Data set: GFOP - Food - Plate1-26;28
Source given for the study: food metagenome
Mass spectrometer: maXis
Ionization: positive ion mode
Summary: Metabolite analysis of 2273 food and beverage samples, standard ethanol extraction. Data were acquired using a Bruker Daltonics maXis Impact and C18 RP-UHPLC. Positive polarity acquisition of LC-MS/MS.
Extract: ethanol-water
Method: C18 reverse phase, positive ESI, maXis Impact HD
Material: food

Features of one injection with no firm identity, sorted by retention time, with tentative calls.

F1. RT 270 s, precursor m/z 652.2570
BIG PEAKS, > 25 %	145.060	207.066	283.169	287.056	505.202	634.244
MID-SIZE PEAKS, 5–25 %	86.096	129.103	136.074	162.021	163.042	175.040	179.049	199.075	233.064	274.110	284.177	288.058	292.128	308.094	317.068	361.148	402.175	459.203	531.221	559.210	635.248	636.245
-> Best ion formula, uncertain: C30H42N3O11S+. Likely class: Carboxylic acids and derivatives. This scan alone may not settle the call.
Annotated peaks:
- 86.096: C5H12N+
- 129.103: C6H13N2O+
- 145.060: C5H9N2O3+
- 162.021: C5H8NO3S+
- 163.042: C6H11O3S+
- 233.064: C13H13O2S+
- 284.177: C19H24O2+•
- 287.056: C15H11O6+
- 317.068: C13H17O7S+
- 402.175: C18H28NO9+
- 531.221: C28H35O10+
- 559.210: C28H35N2O8S+ loss of C2H7NO3
- 634.244: C30H40N3O10S+ loss of H2O

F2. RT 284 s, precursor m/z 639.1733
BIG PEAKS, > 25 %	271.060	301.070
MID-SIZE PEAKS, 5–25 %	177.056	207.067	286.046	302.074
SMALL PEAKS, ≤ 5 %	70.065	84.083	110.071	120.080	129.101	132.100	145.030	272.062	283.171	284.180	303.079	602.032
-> Tentatively COc1cc(C=CC(=O)OC2C(c3c(O)cc4oc(-c5ccc(O)cc5)cc(=O)c4c3O)OC(CO)C(O)C2O)cc(OC)c1O or a related isomer (C32H30O14, [M+H]+). This scan alone may not settle the call.
Annotated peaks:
- 271.060: C15H11O5+
- 301.070: C16H13O6+
Ranked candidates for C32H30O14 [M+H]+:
- 25% COc1cc(C=CC(=O)OC2C(c3c(O)cc4oc(-c5ccc(O)cc5)cc(=O)c4c3O)OC(CO)C(O)C2O)cc(OC)c1O
- 3% COc1cc(C=CC(=O)Oc2cc3oc(-c4ccc(O)cc4)cc(=O)c3c(O)c2C2OC(CO)C(O)C(O)C2O)cc(OC)c1O
- 3% COc1cc(C=CC(=O)OCC2OC(c3c(O)cc4oc(-c5ccc(O)cc5)cc(=O)c4c3O)C(O)C(O)C2O)cc(OC)c1O (in silico)
- 69% something else

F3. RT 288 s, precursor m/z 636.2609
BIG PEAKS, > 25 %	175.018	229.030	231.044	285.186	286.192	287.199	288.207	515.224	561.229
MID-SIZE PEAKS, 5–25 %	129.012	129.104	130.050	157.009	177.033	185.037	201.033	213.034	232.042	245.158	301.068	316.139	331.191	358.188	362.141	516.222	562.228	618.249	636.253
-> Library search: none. Tentative formulas, best first: C33H43NNaO8S+ (93% of fragment height). Mass differences fit H2O to 618.249, C2H5NO2 to 561.229. Small ions: 130.050 C5H8NO3+.

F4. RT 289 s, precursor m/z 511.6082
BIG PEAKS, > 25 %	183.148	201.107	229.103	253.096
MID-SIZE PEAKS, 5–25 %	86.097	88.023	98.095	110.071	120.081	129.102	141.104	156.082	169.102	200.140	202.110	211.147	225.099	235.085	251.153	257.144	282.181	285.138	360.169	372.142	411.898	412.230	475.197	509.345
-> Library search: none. No confident formula. Small ions: 129.102 C6H13N2O+, 120.081 C8H10N+, 110.071 C5H8N3+. Often a marker: 120.081 (phenylalanine immonium), 110.071 (histidine immonium); isomers are possible.

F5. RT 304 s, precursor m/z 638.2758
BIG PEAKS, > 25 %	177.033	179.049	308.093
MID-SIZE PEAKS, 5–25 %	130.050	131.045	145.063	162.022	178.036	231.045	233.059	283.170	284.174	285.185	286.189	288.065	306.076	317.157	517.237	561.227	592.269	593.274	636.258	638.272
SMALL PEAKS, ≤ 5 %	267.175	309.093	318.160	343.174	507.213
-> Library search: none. No confident formula. Mass differences fit CH2O2 to 592.269. Small ions: 130.050 C5H8NO3+.

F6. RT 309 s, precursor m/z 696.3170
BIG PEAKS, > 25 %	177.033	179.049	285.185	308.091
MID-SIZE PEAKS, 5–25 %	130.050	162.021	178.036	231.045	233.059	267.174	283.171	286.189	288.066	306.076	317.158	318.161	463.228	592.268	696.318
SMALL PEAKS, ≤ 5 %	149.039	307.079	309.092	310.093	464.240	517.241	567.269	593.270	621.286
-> Ion C33H50N3O11S+, likely [M+H]+ of C33H49N3O11S; structure open.
Annotated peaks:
- 130.050: C5H8NO3+
- 231.045: C4H11N2O9+
- 285.185: C19H25O2+
- 317.158: C19H25O2S+
- 567.269: C31H39N2O8+
- 592.268: C29H42N3O8S+
- 621.286: C31H45N2O9S+ loss of C2H5NO2
- 696.318: C33H50N3O11S+ precursor

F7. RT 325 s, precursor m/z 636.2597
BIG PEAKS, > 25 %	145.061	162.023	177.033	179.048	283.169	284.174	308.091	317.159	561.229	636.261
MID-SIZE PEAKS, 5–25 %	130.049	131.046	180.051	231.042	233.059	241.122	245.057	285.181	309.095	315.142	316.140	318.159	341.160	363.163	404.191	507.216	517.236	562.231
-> Best ion formula, uncertain: C30H42N3O10S+. Likely class: Carboxylic acids and derivatives.
Annotated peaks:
- 130.049: C5H8NO3+
- 131.046: C4H7N2O3+
- 145.061: C5H9N2O3+
- 179.048: C5H11N2O3S+
- 285.181: C14H25N2O4+
- 315.142: C19H23O2S+
- 316.140: C14H22NO7+
- 317.159: C15H25O7+
- 318.159: C20H20N3O+
- 341.160: C17H25O7+
- 404.191: C18H30NO9+
- 507.216: C25H35N2O7S+
- 517.236: C27H37N2O6S+
- 561.229: C28H37N2O8S+ loss of C2H5NO2
- 636.261: C30H42N3O10S+ precursor

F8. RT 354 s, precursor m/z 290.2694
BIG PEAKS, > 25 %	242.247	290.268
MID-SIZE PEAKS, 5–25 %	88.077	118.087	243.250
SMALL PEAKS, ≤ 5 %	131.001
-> Ion C16H36NO3+, likely [M+H]+ of C16H35NO3; structure open.
Annotated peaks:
- 118.087: C5H12NO2+
- 242.247: C15H32NO+ loss of CH4O2
- 290.268: C16H36NO3+ precursor
Ranked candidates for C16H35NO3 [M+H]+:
- 46% N,N-bis(2-hydroxyethyl)dodecan-1-amine oxide, CCCCCCCCCCCC[N+]([O-])(CCO)CCO
- 54% something else

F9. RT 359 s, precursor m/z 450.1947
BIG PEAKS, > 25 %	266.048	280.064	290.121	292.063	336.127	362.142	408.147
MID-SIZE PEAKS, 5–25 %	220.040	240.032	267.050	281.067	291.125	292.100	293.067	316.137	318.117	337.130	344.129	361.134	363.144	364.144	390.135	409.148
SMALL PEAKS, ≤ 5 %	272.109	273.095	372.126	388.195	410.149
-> Best ion formula, uncertain: C23H32NO6S+.
Annotated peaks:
- 240.032: C10H10NO4S+
- 266.048: C12H12NO4S+
- 280.064: C13H14NO4S+
- 290.121: C16H20NO2S+
- 292.063: C14H14NO4S+
- 292.100: C15H18NO3S+
- 316.137: C18H22NO2S+
- 318.117: C17H20NO3S+
- 336.127: C17H22NO4S+
- 344.129: C16H24O6S+•
- 362.142: C19H24NO4S+ loss of C4H8O2
- 408.147: C20H26NO6S+ loss of C3H6

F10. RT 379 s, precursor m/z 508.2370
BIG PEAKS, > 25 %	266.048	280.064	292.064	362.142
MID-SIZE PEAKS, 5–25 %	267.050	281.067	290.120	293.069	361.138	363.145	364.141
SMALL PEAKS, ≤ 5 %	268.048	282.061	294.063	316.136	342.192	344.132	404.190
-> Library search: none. Tentative formulas, best first: C26H38NO7S+ (92% of fragment height).

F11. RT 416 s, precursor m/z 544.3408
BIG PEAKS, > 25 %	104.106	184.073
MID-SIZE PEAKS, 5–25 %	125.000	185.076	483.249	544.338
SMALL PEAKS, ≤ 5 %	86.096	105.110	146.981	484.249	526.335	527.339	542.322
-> Probably LPC 20:4, C28H50NO7P, as [M+H]+.
Annotated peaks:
- 104.106: C5H14NO+
- 125.000: C2H6O4P+
- 184.073: C5H15NO4P+
- 544.338: C28H51NO7P+ precursor

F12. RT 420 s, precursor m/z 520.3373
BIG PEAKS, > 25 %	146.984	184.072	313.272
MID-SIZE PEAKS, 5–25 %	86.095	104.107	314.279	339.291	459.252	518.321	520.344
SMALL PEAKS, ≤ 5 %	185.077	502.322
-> A weak lead: LPC 18:2, C26H50NO7P, [M+H]+.
Annotated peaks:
- 104.107: C5H14NO+
- 146.984: C4H4O4P+
- 184.072: C9H12O4+•
- 339.291: C21H39O3+
- 520.344: C26H51NO7P+ precursor

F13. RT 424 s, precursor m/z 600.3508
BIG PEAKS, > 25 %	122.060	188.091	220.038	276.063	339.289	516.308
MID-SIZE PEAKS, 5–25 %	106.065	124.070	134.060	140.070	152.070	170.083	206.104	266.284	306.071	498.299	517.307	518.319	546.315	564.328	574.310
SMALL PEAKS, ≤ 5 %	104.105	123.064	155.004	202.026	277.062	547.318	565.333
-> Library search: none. No confident formula. Small ions: 152.070 C8H10NO2+, 122.060 C7H8NO+, 106.065 C7H8N+.

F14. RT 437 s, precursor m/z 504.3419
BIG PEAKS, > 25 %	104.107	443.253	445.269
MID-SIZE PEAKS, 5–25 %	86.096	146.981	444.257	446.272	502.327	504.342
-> Ion formula C24H52NNaO6P+; adduct and structure open. Much of the strong signal is not assigned to this ion.

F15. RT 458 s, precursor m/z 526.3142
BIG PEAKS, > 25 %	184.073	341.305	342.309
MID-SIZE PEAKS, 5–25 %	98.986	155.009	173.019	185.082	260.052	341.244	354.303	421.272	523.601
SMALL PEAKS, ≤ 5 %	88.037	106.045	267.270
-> A weak lead: LPS 18:0, C24H48NO9P, [M+H]+.
Annotated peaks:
- 184.073: C5H15NO4P+
- 260.052: C6H15NO8P+
- 341.244: C16H38O5P+
- 341.305: C21H41O3+
- 421.272: C21H42O6P+

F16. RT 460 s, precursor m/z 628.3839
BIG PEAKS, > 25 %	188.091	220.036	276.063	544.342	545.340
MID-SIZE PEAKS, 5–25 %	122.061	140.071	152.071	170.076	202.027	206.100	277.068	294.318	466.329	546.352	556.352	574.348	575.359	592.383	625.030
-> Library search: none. No confident formula. Small ions: 152.071 C8H10NO2+, 140.071 C7H10NO2+.

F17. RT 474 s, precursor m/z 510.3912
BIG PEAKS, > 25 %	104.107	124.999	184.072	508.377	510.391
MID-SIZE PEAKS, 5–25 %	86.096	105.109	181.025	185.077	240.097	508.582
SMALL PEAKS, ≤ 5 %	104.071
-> Ion C26H57NO6P+, likely [M+H]+ of C26H56NO6P; structure open. Likely class: Glycerophospholipids.
Annotated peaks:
- 86.096: C5H12N+
- 104.107: C5H14NO+
- 124.999: C2H6O4P+
- 184.072: C5H15NO4P+
- 510.391: C26H57NO6P+ precursor

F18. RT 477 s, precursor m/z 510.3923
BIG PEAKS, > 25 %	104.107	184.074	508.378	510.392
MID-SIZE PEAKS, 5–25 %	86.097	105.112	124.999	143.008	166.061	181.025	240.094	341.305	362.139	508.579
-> A weak lead: LPC O-18:0, C26H56NO6P, [M+H]+. This scan alone may not settle the call.
Annotated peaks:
- 86.097: C5H12N+
- 104.107: C5H14NO+
- 181.025: C5H10O5P+
- 184.074: C5H15NO4P+
- 341.305: C21H41O3+
- 510.392: C26H57NO6P+ precursor

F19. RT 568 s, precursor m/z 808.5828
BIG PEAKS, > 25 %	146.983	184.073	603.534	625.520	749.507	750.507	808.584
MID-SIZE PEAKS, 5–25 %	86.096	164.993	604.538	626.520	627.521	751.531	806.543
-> Ion formula C44H84NNaO8P+; adduct and structure open. Likely class: Glycerophospholipids.
Annotated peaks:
- 86.096: C5H12N+
- 146.983: C2H5NaO4P+
- 164.993: C2H7NaO5P+
- 625.520: C41H69O4+
- 749.507: C41H75NaO8P+ loss of C3H9N
- 750.507: C40H74NNaO8P+ loss of C4H10
- 808.584: C44H84NNaO8P+ precursor
